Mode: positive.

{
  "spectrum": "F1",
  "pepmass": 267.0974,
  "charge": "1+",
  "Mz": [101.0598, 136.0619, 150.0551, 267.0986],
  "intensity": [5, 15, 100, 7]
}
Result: Tentative formulas, best first: C12H15N2O5+ 0.69. The first would be C12H14N2O5 as [M+H]+. Assuming C12H15N2O5+: fragments: 150.0551 C8H8NO2+, 101.0598 C5H9O2+. tR 0.4 min.

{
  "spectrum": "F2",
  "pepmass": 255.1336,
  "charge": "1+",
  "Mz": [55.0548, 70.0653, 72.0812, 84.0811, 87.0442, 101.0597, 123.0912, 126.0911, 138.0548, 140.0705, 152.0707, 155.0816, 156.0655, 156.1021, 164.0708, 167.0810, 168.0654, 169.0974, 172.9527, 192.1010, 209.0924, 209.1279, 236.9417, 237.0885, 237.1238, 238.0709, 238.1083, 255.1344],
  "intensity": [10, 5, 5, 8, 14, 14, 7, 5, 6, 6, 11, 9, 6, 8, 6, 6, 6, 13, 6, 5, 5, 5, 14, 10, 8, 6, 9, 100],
  "assignment": ["C4H7+", "C4H8N+", "C4H10N+", "C5H10N+", "C4H7O2+", "C5H9O2+", "C7H11N2+", "C7H12NO+", "C7H8NO2+", "C7H10NO2+", "C8H10NO2+", "C7H11N2O2+", "C7H10NO3+", "C8H14NO2+", "C9H10NO2+", "C8H11N2O2+", "C8H10NO3+", "C8H13N2O2+", "", "", "C10H13N2O3+", "C11H17N2O2+", "", "", "C12H17N2O3+", "", "C12H16NO4+", "C12H19N2O4+ precursor"]
}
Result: Composition C12H19N2O4+; not identified further. A better scan would help confirm this. tR 0.4 min.

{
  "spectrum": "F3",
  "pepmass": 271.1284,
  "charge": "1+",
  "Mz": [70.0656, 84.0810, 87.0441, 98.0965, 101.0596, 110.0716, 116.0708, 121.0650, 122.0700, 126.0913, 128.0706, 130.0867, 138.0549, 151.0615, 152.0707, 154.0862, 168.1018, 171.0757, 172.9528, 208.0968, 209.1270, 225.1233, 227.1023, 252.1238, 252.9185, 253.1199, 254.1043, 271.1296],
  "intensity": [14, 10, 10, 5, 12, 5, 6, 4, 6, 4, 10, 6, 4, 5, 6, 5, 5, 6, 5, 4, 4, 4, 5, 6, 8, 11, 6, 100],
  "assignment": ["C4H8N+", "C5H10N+", "C4H7O2+", "C6H12N+", "C5H9O2+", "", "C5H10NO2+", "C8H9O+", "", "C7H12NO+", "C6H10NO2+", "C6H12NO2+", "C7H8NO2+", "", "C8H10NO2+", "C8H12NO2+", "C9H14NO2+", "C7H11N2O3+", "", "C11H14NO3+", "", "C11H17N2O3+", "C10H15N2O4+", "", "", "", "", "C12H19N2O5+ precursor"]
}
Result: Ion C12H19N2O5+, likely [M+H]+ of C12H18N2O5; structure open. A better scan would help confirm this. tR 0.4 min.

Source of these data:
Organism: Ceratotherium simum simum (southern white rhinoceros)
Mass spectrometer: Q Exactive
Study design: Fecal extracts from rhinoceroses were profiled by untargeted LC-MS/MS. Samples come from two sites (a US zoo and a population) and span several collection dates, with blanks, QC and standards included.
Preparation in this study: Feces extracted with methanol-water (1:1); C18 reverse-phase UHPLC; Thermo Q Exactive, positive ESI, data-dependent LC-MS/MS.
Material: feces
Latitude and longitude as deposited: 32.88 N, 117.23 W
Health: healthy
Sex: female
Setting: zoo
Extract: methanol-water (1:1)
Method: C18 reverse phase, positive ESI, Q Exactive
Project: SD Zoo - Rhino fecal samples 2019
